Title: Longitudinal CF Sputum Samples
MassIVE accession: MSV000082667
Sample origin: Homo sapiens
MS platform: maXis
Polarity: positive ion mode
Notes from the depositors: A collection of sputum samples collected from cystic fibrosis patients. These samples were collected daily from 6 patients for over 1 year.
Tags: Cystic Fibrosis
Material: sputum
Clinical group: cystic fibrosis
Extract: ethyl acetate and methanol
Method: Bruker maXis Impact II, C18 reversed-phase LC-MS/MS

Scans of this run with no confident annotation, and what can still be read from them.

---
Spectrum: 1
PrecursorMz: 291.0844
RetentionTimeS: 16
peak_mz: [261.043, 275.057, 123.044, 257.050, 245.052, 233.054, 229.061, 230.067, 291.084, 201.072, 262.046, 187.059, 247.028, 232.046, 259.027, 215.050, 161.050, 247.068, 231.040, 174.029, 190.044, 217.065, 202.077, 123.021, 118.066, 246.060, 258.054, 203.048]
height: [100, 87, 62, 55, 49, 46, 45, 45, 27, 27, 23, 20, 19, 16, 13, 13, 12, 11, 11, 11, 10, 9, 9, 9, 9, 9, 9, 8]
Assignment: Small ions: 123.044 C7H7O2+, 118.066 C8H8N+.

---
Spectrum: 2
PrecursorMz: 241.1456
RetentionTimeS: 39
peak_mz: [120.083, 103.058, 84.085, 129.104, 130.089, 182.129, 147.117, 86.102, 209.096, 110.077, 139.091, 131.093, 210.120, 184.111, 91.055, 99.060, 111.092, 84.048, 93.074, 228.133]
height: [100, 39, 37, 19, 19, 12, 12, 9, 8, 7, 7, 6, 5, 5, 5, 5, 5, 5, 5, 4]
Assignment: Small ions: 147.117 C11H15+, 91.055 C7H7+.

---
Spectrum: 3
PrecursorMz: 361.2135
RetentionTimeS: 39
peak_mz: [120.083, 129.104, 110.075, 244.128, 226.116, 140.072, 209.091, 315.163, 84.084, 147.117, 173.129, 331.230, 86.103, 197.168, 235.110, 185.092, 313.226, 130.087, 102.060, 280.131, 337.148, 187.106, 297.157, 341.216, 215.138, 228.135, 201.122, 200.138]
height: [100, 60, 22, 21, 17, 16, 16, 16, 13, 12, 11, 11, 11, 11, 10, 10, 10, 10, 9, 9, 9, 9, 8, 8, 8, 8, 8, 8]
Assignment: Small ions: 147.117 C11H15+.

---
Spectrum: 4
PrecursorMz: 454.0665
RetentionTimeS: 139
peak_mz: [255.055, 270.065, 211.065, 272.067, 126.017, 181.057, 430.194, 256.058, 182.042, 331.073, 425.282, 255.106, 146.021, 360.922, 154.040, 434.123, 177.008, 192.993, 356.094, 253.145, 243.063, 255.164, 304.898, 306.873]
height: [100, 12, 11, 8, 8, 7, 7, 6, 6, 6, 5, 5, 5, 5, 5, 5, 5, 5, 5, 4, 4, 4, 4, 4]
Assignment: Tentatively SQ 26, CC(NS(=O)(=O)O)C(NC(=O)C(=NOC(C)(C)C(=O)O)c1csc(N)n1)C(=O)O (C13H19N5O9S2, [M+H]+). This scan alone may not settle the call.
Structure candidates for C13H19N5O9S2 [M+H]+, most likely first: SQ 26, CC(NS(=O)(=O)O)C(NC(=O)C(=NOC(C)(C)C(=O)O)c1csc(N)n1)C(=O)O: 52% | none of these: 48%

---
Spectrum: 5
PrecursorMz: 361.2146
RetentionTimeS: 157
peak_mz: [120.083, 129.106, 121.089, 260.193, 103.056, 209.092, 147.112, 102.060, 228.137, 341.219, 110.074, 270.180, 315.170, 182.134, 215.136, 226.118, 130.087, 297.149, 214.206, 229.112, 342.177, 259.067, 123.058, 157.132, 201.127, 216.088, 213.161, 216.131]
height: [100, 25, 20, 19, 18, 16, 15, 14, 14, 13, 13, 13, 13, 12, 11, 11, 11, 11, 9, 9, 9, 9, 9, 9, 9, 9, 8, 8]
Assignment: Ion C17H33N2O4S+, likely [M+H]+ of C17H32N2O4S; structure open.

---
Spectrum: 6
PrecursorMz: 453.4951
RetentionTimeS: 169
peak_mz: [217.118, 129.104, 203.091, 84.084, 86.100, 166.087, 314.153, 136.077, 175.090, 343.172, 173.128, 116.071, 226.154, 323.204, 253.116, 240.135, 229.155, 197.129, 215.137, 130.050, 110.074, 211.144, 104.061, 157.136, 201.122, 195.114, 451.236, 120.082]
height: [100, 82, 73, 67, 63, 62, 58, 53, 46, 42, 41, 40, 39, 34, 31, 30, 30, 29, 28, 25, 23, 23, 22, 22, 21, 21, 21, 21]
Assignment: Small ions: 130.050 C5H8NO3+, 116.071 C5H10NO2+.

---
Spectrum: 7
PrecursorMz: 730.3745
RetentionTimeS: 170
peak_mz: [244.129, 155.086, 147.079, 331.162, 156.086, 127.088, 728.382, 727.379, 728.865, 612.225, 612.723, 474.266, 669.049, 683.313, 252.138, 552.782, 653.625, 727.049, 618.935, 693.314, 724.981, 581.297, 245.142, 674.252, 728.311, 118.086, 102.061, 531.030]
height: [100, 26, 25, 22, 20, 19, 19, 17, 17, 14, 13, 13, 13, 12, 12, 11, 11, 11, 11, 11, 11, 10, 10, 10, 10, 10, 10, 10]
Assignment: Small ions: 155.086 C12H11+, 118.086 C5H12NO2+.

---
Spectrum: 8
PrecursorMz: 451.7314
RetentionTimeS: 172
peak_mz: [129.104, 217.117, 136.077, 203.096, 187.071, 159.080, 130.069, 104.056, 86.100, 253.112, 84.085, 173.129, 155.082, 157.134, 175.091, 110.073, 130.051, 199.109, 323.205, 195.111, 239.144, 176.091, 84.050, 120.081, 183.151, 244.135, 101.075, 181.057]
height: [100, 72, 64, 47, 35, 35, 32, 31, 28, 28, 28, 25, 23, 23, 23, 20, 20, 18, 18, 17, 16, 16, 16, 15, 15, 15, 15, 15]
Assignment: Small ions: 157.134 C8H17N2O+, 120.081 C8H10N+.
